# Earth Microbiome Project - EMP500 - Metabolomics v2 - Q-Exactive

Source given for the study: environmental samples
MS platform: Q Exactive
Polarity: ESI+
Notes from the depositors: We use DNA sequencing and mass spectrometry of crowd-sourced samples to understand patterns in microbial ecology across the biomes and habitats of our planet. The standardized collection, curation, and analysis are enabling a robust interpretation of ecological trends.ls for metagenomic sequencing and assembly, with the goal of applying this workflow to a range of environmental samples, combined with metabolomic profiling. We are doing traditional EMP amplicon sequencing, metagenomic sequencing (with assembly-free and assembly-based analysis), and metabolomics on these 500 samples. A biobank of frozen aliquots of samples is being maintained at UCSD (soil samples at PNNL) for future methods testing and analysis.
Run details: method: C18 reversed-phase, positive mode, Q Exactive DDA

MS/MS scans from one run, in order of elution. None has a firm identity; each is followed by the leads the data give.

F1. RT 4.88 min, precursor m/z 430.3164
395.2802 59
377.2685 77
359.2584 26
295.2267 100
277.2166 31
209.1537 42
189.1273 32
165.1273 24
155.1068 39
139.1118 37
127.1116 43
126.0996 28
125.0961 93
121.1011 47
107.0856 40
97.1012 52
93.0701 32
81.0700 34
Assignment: Likely formula C23H40O6 ([M+NH4]+, ion C23H44NO6+).
Peak formulas, by exact mass: 395.2802 = C23H39O5+ (loss of H2O + NH3); 377.2685 = C23H37O4+ (loss of 2 H2O + NH3); 359.2584 = C23H35O3+ (loss of H9NO3); 295.2267 = C18H31O3+; 209.1537 = C13H21O2+; 189.1273 = C13H17O+; 165.1273 = C11H17O+; 155.1068 = C9H15O2+; 139.1118 = C9H15O+; 127.1116 = C8H15O+; 125.0961 = C8H13O+; 121.1011 = C9H13+; 107.0856 = C8H11+; 97.1012 = C7H13+; 93.0701 = C7H9+; 81.0700 = C6H9+

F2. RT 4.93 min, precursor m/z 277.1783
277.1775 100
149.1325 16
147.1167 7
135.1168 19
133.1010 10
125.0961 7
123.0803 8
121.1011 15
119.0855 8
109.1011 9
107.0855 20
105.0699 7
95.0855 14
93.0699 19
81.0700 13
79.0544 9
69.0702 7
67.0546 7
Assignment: Low-mass fragments fit 149.1325 C11H17+, 147.1167 C11H15+, 135.1168 C10H15+, 133.1010 C10H13+, 125.0961 C8H13O+, 123.0803 C8H11O+, 121.1011 C9H13+, 119.0855 C9H11+, 109.1011 C8H13+, 107.0855 C8H11+, 105.0699 C8H9+, 95.0855 C7H11+, 93.0699 C7H9+, 81.0700 C6H9+, 79.0544 C6H7+, 69.0702 C5H9+, 67.0546 C5H7+. No confident formula. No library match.

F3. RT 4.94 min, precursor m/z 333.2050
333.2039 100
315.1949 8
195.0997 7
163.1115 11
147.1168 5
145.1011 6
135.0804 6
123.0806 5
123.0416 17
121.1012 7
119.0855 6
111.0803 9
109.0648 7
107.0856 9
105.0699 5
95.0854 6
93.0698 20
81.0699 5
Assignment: Tentative composition C18H30NaO4+.
Peak formulas, by exact mass: 333.2039 = C18H30NaO4+ precursor; 195.0997 = C9H16NaO3+; 163.1115 = C11H15O+; 147.1168 = C11H15+; 145.1011 = C11H13+; 135.0804 = C9H11O+; 123.0806 = C8H11O+; 123.0416 = C5H8NaO2+; 121.1012 = C9H13+; 119.0855 = C9H11+; 111.0803 = C7H11O+; 109.0648 = C7H9O+; 107.0856 = C8H11+; 105.0699 = C8H9+; 95.0854 = C7H11+; 93.0698 = C7H9+; 81.0699 = C6H9+

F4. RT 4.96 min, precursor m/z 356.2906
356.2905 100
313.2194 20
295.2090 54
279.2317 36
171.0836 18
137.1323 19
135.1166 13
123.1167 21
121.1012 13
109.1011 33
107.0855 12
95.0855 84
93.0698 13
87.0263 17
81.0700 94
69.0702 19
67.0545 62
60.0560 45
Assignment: Likely formula C19H37N3O3 ([M+H]+, ion C19H38N3O3+).
Peak formulas, by exact mass: 356.2905 = C19H38N3O3+ precursor; 279.2317 = C18H31O2+ (loss of CH7N3O); 137.1323 = C10H17+; 135.1166 = C10H15+; 123.1167 = C9H15+; 121.1012 = C9H13+; 109.1011 = C8H13+; 107.0855 = C8H11+; 95.0855 = C7H11+; 93.0698 = C7H9+; 81.0700 = C6H9+; 69.0702 = C5H9+; 67.0545 = C5H7+
Chance of each structure for C19H37N3O3 [M+H]+: NC(N)=NCC(=CC(=O)O)CCCCCCCCCCCCCCO (11%); other (89%)

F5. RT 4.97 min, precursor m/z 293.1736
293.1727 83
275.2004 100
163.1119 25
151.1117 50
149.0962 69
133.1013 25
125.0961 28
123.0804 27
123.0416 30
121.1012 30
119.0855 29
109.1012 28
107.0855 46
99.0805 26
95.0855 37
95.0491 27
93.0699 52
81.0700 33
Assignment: Low-mass fragments fit 163.1119 C11H15O+, 151.1117 C10H15O+, 149.0962 C10H13O+, 133.1013 C10H13+, 125.0961 C8H13O+, 123.0804 C8H11O+, 121.1012 C9H13+, 119.0855 C9H11+, 109.1012 C8H13+, 107.0855 C8H11+, 99.0805 C6H11O+, 95.0855 C7H11+, 95.0491 C6H7O+, 93.0699 C7H9+, 81.0700 C6H9+. No confident formula. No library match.

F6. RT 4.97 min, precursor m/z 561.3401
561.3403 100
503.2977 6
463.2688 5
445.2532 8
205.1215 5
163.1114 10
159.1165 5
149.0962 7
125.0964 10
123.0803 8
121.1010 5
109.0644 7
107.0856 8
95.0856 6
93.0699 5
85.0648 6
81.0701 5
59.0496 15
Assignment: Low-mass fragments fit 163.1114 C11H15O+, 159.1165 C12H15+, 149.0962 C10H13O+, 125.0964 C8H13O+, 123.0803 C8H11O+, 121.1010 C9H13+, 109.0644 C7H9O+, 107.0856 C8H11+, 95.0856 C7H11+, 93.0699 C7H9+, 85.0648 C5H9O+, 81.0701 C6H9+, 59.0496 C3H7O+. Candidate ion formulas, none certain: C30H50NaO8+ (score 0.38, explains 90%). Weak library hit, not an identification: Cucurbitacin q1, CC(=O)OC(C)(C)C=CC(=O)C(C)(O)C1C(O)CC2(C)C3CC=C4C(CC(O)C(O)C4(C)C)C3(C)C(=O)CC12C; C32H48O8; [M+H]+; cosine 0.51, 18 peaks. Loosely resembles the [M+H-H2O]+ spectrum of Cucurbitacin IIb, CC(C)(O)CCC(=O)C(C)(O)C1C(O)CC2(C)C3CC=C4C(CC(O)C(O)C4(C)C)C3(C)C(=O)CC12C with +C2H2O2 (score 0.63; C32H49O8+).

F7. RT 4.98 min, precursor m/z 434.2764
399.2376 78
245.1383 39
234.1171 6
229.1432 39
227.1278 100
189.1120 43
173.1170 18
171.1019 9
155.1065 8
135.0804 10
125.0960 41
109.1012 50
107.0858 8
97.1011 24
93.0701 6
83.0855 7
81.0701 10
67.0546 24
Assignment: Likely formula C21H36O8 ([M+NH4]+, ion C21H40NO8+).
Peak formulas, by exact mass: 399.2376 = C21H35O7+ (loss of H2O + NH3); 245.1383 = C12H21O5+; 229.1432 = C12H21O4+; 227.1278 = C12H19O4+; 189.1120 = C9H17O4+; 173.1170 = C9H17O3+; 171.1019 = C9H15O3+; 155.1065 = C9H15O2+; 135.0804 = C9H11O+; 125.0960 = C8H13O+; 109.1012 = C8H13+; 107.0858 = C8H11+; 97.1011 = C7H13+; 93.0701 = C7H9+; 83.0855 = C6H11+; 81.0701 = C6H9+; 67.0546 = C5H7+

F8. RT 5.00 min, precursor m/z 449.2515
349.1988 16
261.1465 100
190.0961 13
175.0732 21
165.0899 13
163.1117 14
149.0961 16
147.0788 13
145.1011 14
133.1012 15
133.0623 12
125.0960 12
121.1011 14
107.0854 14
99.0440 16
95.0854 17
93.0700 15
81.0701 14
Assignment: Low-mass fragments fit 163.1117 C11H15O+, 149.0961 C10H13O+, 145.1011 C11H13+, 133.1012 C10H13+, 125.0960 C8H13O+, 121.1011 C9H13+, 107.0854 C8H11+, 99.0440 C5H7O2+, 95.0854 C7H11+, 93.0700 C7H9+, 81.0701 C6H9+. No confident formula. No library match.

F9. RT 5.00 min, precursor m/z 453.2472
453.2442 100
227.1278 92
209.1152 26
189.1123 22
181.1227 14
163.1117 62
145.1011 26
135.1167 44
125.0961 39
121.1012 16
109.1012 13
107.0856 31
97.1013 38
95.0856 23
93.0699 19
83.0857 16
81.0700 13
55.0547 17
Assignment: The ion at 227.1278 would be the monomer if this is a proton-bound dimer. Low-mass fragments fit 163.1117 C11H15O+, 145.1011 C11H13+, 135.1167 C10H15+, 125.0961 C8H13O+, 121.1012 C9H13+, 109.1012 C8H13+, 107.0856 C8H11+, 97.1013 C7H13+, 95.0856 C7H11+, 93.0699 C7H9+, 83.0857 C6H11+, 81.0700 C6H9+, 55.0547 C4H7+. Candidate ion formulas, none certain: C24H37O8+ (score 0.27, explains 91%). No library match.

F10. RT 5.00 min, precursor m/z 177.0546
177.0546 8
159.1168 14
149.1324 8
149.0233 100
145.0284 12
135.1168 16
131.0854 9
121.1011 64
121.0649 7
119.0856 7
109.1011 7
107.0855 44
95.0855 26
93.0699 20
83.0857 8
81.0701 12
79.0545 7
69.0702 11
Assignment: Composition C10H9O3+; not identified further.

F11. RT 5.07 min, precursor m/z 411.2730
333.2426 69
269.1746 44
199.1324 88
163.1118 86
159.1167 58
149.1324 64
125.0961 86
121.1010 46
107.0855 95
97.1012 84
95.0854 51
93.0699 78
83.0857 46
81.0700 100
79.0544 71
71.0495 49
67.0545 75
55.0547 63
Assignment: Candidate ion formulas, none certain: C23H39O6+ (score 0.87, explains 100%). Assuming C23H39O6+: fragment formulas: 333.2426 C21H33O3+, 269.1746 C15H25O4+, 199.1324 C11H19O3+, 163.1118 C11H15O+, 159.1167 C12H15+, 149.1324 C11H17+, 125.0961 C8H13O+, 121.1010 C9H13+, 107.0855 C8H11+, 97.1012 C7H13+, 95.0854 C7H11+, 93.0699 C7H9+, 83.0857 C6H11+, 81.0700 C6H9+, 79.0544 C6H7+, 71.0495 C4H7O+, 67.0545 C5H7+, 55.0547 C4H7+. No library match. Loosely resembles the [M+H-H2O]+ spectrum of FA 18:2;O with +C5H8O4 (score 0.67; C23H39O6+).

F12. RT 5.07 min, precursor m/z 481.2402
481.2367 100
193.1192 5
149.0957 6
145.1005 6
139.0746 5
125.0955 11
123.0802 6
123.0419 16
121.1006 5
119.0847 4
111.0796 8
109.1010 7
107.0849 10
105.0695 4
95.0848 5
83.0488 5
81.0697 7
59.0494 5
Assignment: Low-mass fragments fit 149.0957 C10H13O+, 123.0802 C8H11O+, 109.1010 C8H13+, 105.0695 C8H9+, 83.0488 C5H7O+, 81.0697 C6H9+, 59.0494 C3H7O+. No confident formula. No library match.

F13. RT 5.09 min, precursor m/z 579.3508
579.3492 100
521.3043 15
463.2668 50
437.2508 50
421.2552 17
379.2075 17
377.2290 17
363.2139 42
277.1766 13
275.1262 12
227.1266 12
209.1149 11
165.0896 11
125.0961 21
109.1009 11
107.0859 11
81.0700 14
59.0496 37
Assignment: Low-mass fragments fit 125.0961 C8H13O+, 109.1009 C8H13+, 107.0859 C8H11+, 81.0700 C6H9+, 59.0496 C3H7O+. No confident formula. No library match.

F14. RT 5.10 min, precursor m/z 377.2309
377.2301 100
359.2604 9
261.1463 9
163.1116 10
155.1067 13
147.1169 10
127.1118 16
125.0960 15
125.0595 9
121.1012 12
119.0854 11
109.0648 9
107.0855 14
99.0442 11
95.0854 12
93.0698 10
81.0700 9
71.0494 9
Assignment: Tentative composition C22H33O5+.
Peak formulas, by exact mass: 377.2301 = C22H33O5+ precursor; 163.1116 = C11H15O+; 155.1067 = C9H15O2+; 147.1169 = C11H15+; 127.1118 = C8H15O+; 125.0960 = C8H13O+; 125.0595 = C7H9O2+; 121.1012 = C9H13+; 119.0854 = C9H11+; 109.0648 = C7H9O+; 107.0855 = C8H11+; 99.0442 = C5H7O2+; 95.0854 = C7H11+; 93.0698 = C7H9+; 81.0700 = C6H9+; 71.0494 = C4H7O+

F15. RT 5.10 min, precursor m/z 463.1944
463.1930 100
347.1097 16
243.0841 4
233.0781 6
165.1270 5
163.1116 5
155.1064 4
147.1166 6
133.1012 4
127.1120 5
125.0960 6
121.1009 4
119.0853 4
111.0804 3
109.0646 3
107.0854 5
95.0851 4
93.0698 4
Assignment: Low-mass fragments fit 165.1270 C11H17O+, 163.1116 C11H15O+, 155.1064 C9H15O2+, 147.1166 C11H15+, 133.1012 C10H13+, 127.1120 C8H15O+, 125.0960 C8H13O+, 121.1009 C9H13+, 119.0853 C9H11+, 111.0804 C7H11O+, 109.0646 C7H9O+, 107.0854 C8H11+, 95.0851 C7H11+, 93.0698 C7H9+. Candidate ion formulas, none certain: C22H32NaO9+ (score 0.13, explains 100%). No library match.

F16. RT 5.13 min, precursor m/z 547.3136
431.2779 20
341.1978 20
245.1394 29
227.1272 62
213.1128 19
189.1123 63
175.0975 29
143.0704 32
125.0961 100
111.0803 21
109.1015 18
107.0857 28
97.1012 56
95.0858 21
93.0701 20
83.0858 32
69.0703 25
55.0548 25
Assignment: Tentative composition C27H47O11+.
Peak formulas, by exact mass: 431.2779 = C26H39O5+; 227.1272 = C12H19O4+; 213.1128 = C11H17O4+; 189.1123 = C9H17O4+; 143.0704 = C7H11O3+; 125.0961 = C8H13O+; 111.0803 = C7H11O+; 109.1015 = C8H13+; 107.0857 = C8H11+; 97.1012 = C7H13+; 95.0858 = C7H11+; 93.0701 = C7H9+; 83.0858 = C6H11+; 69.0703 = C5H9+; 55.0548 = C4H7+

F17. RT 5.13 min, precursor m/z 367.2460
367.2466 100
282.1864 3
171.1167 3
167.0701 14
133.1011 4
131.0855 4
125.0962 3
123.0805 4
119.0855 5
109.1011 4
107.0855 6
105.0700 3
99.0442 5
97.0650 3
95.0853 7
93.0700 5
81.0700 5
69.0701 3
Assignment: A weak lead: FA 18:1;O3 methyl ester, C19H36O5, [M+Na]+. This ion alone may not settle the call.
Peak formulas, by exact mass: 367.2466 = C19H36NaO5+ precursor; 171.1167 = C13H15+; 167.0701 = C9H11O3+; 133.1011 = C10H13+; 131.0855 = C10H11+; 125.0962 = C8H13O+; 123.0805 = C8H11O+; 119.0855 = C9H11+; 109.1011 = C8H13+; 107.0855 = C8H11+; 105.0700 = C8H9+; 99.0442 = C5H7O2+; 97.0650 = C6H9O+; 95.0853 = C7H11+; 93.0700 = C7H9+; 81.0700 = C6H9+; 69.0701 = C5H9+

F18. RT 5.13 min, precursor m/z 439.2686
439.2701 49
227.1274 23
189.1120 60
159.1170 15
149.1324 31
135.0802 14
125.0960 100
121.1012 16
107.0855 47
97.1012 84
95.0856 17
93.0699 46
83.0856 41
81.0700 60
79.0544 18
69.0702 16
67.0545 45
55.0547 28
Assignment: Tentative composition C24H39O7+.
Peak formulas, by exact mass: 439.2701 = C24H39O7+ precursor; 227.1274 = C12H19O4+; 189.1120 = C9H17O4+; 159.1170 = C12H15+; 149.1324 = C11H17+; 135.0802 = C9H11O+; 125.0960 = C8H13O+; 121.1012 = C9H13+; 107.0855 = C8H11+; 97.1012 = C7H13+; 95.0856 = C7H11+; 93.0699 = C7H9+; 83.0856 = C6H11+; 81.0700 = C6H9+; 79.0544 = C6H7+; 69.0702 = C5H9+; 67.0545 = C5H7+; 55.0547 = C4H7+

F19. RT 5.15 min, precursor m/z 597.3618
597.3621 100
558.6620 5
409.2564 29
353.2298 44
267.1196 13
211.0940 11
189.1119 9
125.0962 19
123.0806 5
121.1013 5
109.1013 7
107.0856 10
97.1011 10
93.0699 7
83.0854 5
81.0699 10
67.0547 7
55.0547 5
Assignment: Likely formula C30H54O10 ([M+Na]+, ion C30H54NaO10+).
Peak formulas, by exact mass: 597.3621 = C30H54NaO10+ precursor; 409.2564 = C21H38NaO6+; 353.2298 = C18H34NaO5+; 267.1196 = C12H20NaO5+; 211.0940 = C9H16NaO4+; 189.1119 = C9H17O4+; 125.0962 = C8H13O+; 123.0806 = C8H11O+; 121.1013 = C9H13+; 109.1013 = C8H13+; 107.0856 = C8H11+; 97.1011 = C7H13+; 93.0699 = C7H9+; 83.0854 = C6H11+; 81.0699 = C6H9+; 67.0547 = C5H7+; 55.0547 = C4H7+

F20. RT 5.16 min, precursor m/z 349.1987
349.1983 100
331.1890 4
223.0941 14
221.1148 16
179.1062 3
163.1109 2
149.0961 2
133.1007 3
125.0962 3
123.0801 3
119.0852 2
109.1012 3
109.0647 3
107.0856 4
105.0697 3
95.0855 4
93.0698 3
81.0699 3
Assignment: Tentative composition C18H30NaO5+. A better scan would help confirm this.
Peak formulas, by exact mass: 349.1983 = C18H30NaO5+ precursor; 223.0941 = C10H16NaO4+; 221.1148 = C11H18NaO3+; 179.1062 = C11H15O2+; 163.1109 = C11H15O+; 149.0961 = C10H13O+; 133.1007 = C10H13+; 125.0962 = C8H13O+; 123.0801 = C8H11O+; 119.0852 = C9H11+; 109.1012 = C8H13+; 109.0647 = C7H9O+; 107.0856 = C8H11+; 105.0697 = C8H9+; 95.0855 = C7H11+; 93.0698 = C7H9+; 81.0699 = C6H9+

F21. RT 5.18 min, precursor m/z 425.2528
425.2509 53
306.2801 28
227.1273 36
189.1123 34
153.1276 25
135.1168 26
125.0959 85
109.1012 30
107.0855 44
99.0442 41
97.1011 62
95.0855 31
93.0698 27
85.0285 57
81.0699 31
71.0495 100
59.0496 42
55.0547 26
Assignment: Tentative composition C23H37O7+. This ion alone may not settle the call.
Peak formulas, by exact mass: 425.2509 = C23H37O7+ precursor; 227.1273 = C12H19O4+; 189.1123 = C9H17O4+; 153.1276 = C10H17O+; 135.1168 = C10H15+; 125.0959 = C8H13O+; 109.1012 = C8H13+; 107.0855 = C8H11+; 99.0442 = C5H7O2+; 97.1011 = C7H13+; 95.0855 = C7H11+; 93.0698 = C7H9+; 85.0285 = C4H5O2+; 81.0699 = C6H9+; 71.0495 = C4H7O+; 59.0496 = C3H7O+; 55.0547 = C4H7+

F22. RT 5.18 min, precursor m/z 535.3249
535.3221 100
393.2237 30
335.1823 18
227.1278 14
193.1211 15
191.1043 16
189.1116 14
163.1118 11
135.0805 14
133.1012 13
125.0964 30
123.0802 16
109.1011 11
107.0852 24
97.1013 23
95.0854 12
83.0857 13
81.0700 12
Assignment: Low-mass fragments fit 163.1118 C11H15O+, 135.0805 C9H11O+, 133.1012 C10H13+, 125.0964 C8H13O+, 123.0802 C8H11O+, 109.1011 C8H13+, 107.0852 C8H11+, 97.1013 C7H13+, 95.0854 C7H11+, 83.0857 C6H11+, 81.0700 C6H9+. No confident formula. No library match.

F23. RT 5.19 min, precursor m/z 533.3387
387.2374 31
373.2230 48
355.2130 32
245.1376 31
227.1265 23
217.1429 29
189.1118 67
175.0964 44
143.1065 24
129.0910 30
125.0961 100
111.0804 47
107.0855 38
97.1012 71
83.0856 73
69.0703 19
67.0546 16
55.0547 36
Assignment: Low-mass fragments fit 143.1065 C8H15O2+, 129.0910 C7H13O2+, 125.0961 C8H13O+, 111.0804 C7H11O+, 107.0855 C8H11+, 97.1012 C7H13+, 83.0856 C6H11+, 69.0703 C5H9+, 67.0546 C5H7+, 55.0547 C4H7+. No confident formula. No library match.

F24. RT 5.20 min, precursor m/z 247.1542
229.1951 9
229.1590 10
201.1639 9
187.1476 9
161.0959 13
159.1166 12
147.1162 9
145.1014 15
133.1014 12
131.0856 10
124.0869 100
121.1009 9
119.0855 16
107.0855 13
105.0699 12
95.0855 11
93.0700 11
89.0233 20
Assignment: Likely formula C12H22O5 ([M+H]+, ion C12H23O5+). A better scan would help confirm this.
Peak formulas, by exact mass: 161.0959 = C11H13O+ (loss of CH10O4); 147.1162 = C11H15+; 145.1014 = C11H13+; 133.1014 = C10H13+; 131.0856 = C10H11+; 121.1009 = C9H13+; 119.0855 = C9H11+; 107.0855 = C8H11+; 105.0699 = C8H9+; 95.0855 = C7H11+; 93.0700 = C7H9+; 89.0233 = C3H5O3+
Chance of each structure for C12H22O5 [M+H]+: dibutyl (s)-malate, CCCCOC(=O)CC(O)C(=O)OCCCC (21%); other (79%)

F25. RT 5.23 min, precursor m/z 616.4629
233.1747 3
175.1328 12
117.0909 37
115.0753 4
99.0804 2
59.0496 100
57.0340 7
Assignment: Likely PPG (10), CC(O)COC(C)COC(C)COC(C)COC(C)COC(C)COC(C)COC(C)COC(C)COC(C)CO (C30H62O11, [M+NH4]+). Class: Organooxygen compounds.
Peak formulas, by exact mass: 175.1328 = C9H19O3+; 117.0909 = C6H13O2+; 115.0753 = C6H11O2+; 59.0496 = C3H7O+; 57.0340 = C3H5O+
Chance of each structure for C30H62O11 [M+NH4]+: PPG (10), CC(O)COC(C)COC(C)COC(C)COC(C)COC(C)COC(C)COC(C)COC(C)COC(C)CO (81%); CC(O)COC(C)COC(C)COC(C)COC(C)COCC(C)OCC(C)OCC(C)OCC(C)OCC(C)O (6%); other (13%)
